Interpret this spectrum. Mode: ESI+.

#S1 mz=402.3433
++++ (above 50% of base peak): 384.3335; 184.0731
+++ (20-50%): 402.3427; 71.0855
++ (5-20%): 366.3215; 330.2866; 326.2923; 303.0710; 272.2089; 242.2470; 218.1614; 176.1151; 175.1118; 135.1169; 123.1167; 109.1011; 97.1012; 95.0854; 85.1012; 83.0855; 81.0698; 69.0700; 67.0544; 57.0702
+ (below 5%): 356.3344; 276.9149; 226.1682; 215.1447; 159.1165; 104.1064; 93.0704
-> Precursor loses H2O to 384.3335, 2 H2O to 366.3215. Fragments with one fitting formula: 135.1169 C10H15+, 123.1167 C9H15+, 109.1011 C8H13+, 97.1012 C7H13+, 95.0854 C7H11+, 85.1012 C6H13+, 83.0855 C6H11+, 81.0698 C6H9+, 71.0855 C5H11+, 69.0700 C5H9+, 67.0544 C5H7+, 57.0702 C4H9+. Formula: undetermined. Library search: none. Elutes at 16.3 min.

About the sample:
Species: Homo sapiens
Sample: method: LC-MS/MS positive, data-dependent MS2 setting IE2; material: meconium
Title: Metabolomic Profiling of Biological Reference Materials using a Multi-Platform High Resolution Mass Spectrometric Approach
Tags: Metabolomics, Biofluid
